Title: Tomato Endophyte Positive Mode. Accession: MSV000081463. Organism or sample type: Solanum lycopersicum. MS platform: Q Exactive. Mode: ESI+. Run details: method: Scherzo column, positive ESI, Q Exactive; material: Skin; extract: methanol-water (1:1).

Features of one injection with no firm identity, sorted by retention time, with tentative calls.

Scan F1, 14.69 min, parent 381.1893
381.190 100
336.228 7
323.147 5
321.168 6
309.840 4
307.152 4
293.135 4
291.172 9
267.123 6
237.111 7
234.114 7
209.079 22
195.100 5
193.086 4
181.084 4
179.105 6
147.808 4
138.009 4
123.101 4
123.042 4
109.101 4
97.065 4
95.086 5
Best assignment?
Best ion formula, uncertain: C18H30NaO7+. Confidence 0.55.
Assigned peaks: 381.190: precursor; 323.147: C15H24NaO6+ (C3H6O lost); 321.168: C16H26NaO5+ (C2H4O2 lost); 307.152: C15H24NaO5+ (C3H6O2 lost); 293.135: C14H22NaO5+ (C4H8O2 lost); 267.123: C14H19O5+; 237.111: C11H18NaO4+; 209.079: C9H14NaO4+; 195.100: C9H16NaO3+; 193.086: C11H13O3+; 181.084: C8H14NaO3+; 179.105: C9H16NaO2+; 123.042: C5H8NaO2+; 109.101: C8H13+; 97.065: C6H9O+; 95.086: C7H11+

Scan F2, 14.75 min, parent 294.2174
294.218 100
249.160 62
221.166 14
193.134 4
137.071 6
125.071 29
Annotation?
Neutral losses: C2H7N to 249.160. Formula candidates: C16H28N3O2+ 0.76. If C16H28N3O2+: assigned ions: 249.160 C14H21N2O2+, 221.166 C13H21N2O+, 193.134 C11H17N2O+, 137.071 C7H9N2O+, 125.071 C6H9N2O+. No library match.

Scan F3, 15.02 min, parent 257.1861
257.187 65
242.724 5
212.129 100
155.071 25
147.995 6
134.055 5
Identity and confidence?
Best ion formula, uncertain: C13H25N2O3+. Confidence 0.51.
Assigned peaks: 257.187: precursor; 212.129: C11H18NO3+ (C2H7N lost); 155.071: C8H11O3+

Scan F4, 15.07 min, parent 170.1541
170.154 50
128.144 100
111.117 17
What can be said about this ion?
Likely formula C10H19NO ([M+H]+, ion C10H20NO+). Confidence 0.90.
Possible structures for C10H19NO [M+H]+ (probability): 1-(azonan-1-yl)ethanone, CC(=O)N1CCCCCCCC1 (12%); not listed (88%)
Assigned peaks: 170.154: precursor; 128.144: C8H18N+ (C2H2O lost); 111.117: C8H15+ (C2H5NO lost)

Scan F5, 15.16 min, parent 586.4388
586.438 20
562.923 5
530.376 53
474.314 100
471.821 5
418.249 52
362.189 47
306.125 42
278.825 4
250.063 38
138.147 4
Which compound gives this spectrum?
Likely formula C36H60NO3P ([M+H]+, ion C36H61NO3P+). Class: Benzene and substituted derivatives. Confidence 0.80.
Possible structures for C36H60NO3P [M+H]+ (probability): CCCCN(CCCC)P(=O)(Oc1ccc(C(C)(C)C)cc1C(C)(C)C)Oc1ccc(C(C)(C)C)cc1C(C)(C)C (in silico) (11%); CC(C)(C)c1cc(C(C)(C)C)c(OP(N)(=O)Oc2c(C(C)(C)C)cc(C(C)(C)C)cc2C(C)(C)C)c(C(C)(C)C)c1 (in silico) (3%); not listed (86%)
Assigned peaks: 586.438: precursor; 530.376: C32H53NO3P+ (C4H8 lost); 474.314: C28H45NO3P+; 362.189: C20H29NO3P+; 306.125: C16H21NO3P+; 250.063: C12H13NO3P+

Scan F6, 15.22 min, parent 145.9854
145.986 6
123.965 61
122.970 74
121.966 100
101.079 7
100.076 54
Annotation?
Likely inorganic or metal-containing ion. Confidence 0.80.

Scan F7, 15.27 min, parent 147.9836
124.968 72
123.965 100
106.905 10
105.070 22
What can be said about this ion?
Likely inorganic or metal-containing ion. Confidence 0.80.

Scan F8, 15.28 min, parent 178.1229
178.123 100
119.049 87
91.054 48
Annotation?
Ion formula C11H16NO+; adduct and structure open. Confidence 1.00.
Possible structures for C11H16NO [M]+ (probability): trimethyl(phenacyl)azanium, C[N+](C)(C)CC(=O)c1ccccc1 (28%); (2-formylphenyl)methyl-trimethylazanium, C[N+](C)(C)Cc1ccccc1C=O (18%); [(E)-2-(4-hydroxyphenyl)ethenyl]-trimethylazanium, C[N+](C)(C)C=Cc1ccc(O)cc1 (13%); trimethyl-(4-methylbenzoyl)azanium, Cc1ccc(C(=O)[N+](C)(C)C)cc1 (5%); not listed (36%)
Assigned peaks: 178.123: precursor; 119.049: C8H7O+ (C3H9N lost); 91.054: C7H7+ (C4H9NO lost)

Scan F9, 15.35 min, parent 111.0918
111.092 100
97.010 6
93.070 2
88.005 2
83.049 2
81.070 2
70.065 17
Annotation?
Ion formula C6H11N2+; adduct and structure open. This scan alone may not settle the call. Confidence 0.97.
Assigned peaks: 111.092: precursor; 70.065: C4H8N+ (C2H3N lost)

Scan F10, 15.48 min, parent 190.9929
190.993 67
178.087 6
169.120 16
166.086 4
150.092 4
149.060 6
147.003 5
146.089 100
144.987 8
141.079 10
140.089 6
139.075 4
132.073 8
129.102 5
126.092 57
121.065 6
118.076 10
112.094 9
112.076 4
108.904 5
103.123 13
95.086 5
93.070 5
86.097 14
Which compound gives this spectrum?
Likely inorganic or metal-containing ion. This scan alone may not settle the call. Confidence 0.78.

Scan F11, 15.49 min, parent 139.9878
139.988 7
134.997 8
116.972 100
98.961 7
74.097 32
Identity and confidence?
Likely inorganic or metal-containing ion. This scan alone may not settle the call. Confidence 0.78.

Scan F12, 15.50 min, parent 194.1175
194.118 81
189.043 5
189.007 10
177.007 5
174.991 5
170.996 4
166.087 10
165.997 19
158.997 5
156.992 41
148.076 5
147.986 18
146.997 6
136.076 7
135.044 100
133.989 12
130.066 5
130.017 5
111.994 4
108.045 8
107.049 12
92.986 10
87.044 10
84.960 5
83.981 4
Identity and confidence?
Best ion formula, uncertain: C11H16NO2+. Confidence 0.70.
Assigned peaks: 194.118: precursor; 166.087: C9H12NO2+ (C2H4 lost); 148.076: C9H10NO+ (C2H6O lost); 136.076: C8H10NO+ (C3H6O lost); 135.044: C8H7O2+ (C3H9N lost); 130.066: C9H8N+ (C2H8O2 lost); 108.045: C6H6NO+ (C5H10O lost); 107.049: C7H7O+ (C4H9NO lost); 87.044: C4H7O2+

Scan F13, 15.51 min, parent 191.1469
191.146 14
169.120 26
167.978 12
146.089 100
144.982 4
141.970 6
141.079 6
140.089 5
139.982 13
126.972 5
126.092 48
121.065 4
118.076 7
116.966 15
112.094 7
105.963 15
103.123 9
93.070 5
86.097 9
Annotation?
Neutral losses: C2H7N to 146.089. Formula: undetermined. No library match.

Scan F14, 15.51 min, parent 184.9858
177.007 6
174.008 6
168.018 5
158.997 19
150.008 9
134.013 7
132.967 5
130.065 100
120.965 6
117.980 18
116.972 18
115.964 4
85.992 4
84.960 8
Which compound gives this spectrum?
Likely inorganic or metal-containing ion. This scan alone may not settle the call. Confidence 0.78.

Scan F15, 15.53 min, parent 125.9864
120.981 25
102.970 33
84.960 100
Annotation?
Likely calcium adduct ion: CaC3H4NO2+. Confidence 0.65.
